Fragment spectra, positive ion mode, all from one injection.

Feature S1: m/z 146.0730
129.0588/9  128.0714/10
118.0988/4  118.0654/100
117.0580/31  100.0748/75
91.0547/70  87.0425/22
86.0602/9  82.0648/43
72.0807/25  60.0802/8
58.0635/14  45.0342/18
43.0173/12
Small ions: 118.0654 C8H8N+, 91.0547 C7H7+, 82.0648 C5H8N+, 72.0807 C4H10N+, 60.0802 C3H10N+. Retention time: 20.8 min.

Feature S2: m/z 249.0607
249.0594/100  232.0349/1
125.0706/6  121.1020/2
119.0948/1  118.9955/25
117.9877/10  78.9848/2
Small ions: 125.0706 C6H9N2O+. Candidate ion formulas, none certain: C10H9N4O4+, score 0.64. The first would be C10H8N4O4 as [M+H]+. Retention time: 20.5 min.

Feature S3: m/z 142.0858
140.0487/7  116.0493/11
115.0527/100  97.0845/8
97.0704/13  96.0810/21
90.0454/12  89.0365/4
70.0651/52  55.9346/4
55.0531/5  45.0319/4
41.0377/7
Ion formula C7H12NO2+; adduct and structure open. Much of the strong signal is not assigned to this ion. Retention time: 20.5 min.

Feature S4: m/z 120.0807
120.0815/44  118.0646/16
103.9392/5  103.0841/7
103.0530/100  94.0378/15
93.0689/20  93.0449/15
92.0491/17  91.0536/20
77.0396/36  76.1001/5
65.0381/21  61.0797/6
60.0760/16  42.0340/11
Ion formula C8H10N+; adduct and structure open. A better scan would help confirm this. Retention time: 19.9 min.

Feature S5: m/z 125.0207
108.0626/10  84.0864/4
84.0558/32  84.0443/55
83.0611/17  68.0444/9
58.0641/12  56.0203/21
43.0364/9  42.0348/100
Ion formula C4H6NaO3+; adduct and structure open. This ion alone may not settle the call. Much of the strong signal is not assigned to this ion. Retention time: 20.4 min.

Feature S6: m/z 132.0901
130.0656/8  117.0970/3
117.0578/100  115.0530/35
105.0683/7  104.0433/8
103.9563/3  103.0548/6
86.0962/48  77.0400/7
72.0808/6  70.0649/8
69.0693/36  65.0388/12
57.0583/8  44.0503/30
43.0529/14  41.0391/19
Small ions: 86.0962 C5H12N+, 72.0808 C4H10N+, 70.0649 C4H8N+, 69.0693 C5H9+. Retention time: 20.3 min.

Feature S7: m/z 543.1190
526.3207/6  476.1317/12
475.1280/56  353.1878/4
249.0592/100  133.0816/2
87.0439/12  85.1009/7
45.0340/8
Best ion formula, uncertain: C27H22F3N2O5S+. Retention time: 20.7 min.
Peak formulas, by exact mass: 87.0439 C4H7O2+; 85.1009 C6H13+; 45.0340 C2H5O+
Chance of each structure for C27H21F3N2O5S [M+H]+: elismetrep, O=C(O)c1ccc(S(=O)(=O)N(Cc2ccc(OC(F)(F)F)cc2)c2ncc3ccccc3c2C2CC2)cc1: 0.36; none of these: 0.64

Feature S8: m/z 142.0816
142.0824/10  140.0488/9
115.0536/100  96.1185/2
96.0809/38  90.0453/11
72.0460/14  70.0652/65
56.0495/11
No confident match or formula. Retention time: 20.0 min.

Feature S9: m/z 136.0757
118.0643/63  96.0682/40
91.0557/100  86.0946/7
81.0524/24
Best ion formula, uncertain: C8H10NO+. Retention time: 20.3 min.

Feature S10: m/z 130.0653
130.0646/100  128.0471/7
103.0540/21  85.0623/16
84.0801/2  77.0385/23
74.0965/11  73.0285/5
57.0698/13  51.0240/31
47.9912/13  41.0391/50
Best ion formula, uncertain: C9H8N+. Retention time: 20.5 min.

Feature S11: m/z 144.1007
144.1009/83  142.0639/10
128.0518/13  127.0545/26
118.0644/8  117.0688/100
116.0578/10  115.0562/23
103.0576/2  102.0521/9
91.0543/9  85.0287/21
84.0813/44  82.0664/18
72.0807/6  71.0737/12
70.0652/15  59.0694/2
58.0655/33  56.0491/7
Small ions: 85.0287 C4H5O2+, 84.0813 C5H10N+, 72.0807 C4H10N+, 70.0652 C4H8N+, 58.0655 C3H8N+, 56.0491 C3H6N+. Retention time: 19.8 min.

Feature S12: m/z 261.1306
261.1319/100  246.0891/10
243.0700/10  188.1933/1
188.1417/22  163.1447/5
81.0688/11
Ion formula C10H22NaO6+; adduct and structure open. This ion alone may not settle the call. Retention time: 20.3 min.

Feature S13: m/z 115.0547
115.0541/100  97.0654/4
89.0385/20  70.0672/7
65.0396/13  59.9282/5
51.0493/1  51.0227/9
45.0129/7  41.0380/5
Small ions: 89.0385 C7H5+. Retention time: 20.3 min.

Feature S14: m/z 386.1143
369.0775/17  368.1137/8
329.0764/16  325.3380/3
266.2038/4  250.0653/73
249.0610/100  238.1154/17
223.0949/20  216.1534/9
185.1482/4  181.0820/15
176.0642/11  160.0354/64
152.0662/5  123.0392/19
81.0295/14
Candidate ion formulas, none certain: C17H21N3NaO4S+, score 0.09. Retention time: 20.7 min.

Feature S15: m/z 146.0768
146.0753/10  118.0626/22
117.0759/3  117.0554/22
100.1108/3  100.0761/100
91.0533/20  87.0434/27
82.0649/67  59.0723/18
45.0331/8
No confident match or formula. Retention time: 20.8 min.

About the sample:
Species: Homo sapiens
MS platform: 6545 Q-TOF LC/MS
Study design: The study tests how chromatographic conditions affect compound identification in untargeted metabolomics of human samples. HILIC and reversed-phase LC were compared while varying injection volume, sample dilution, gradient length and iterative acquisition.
Sample: dose: 10 uL injection
Title: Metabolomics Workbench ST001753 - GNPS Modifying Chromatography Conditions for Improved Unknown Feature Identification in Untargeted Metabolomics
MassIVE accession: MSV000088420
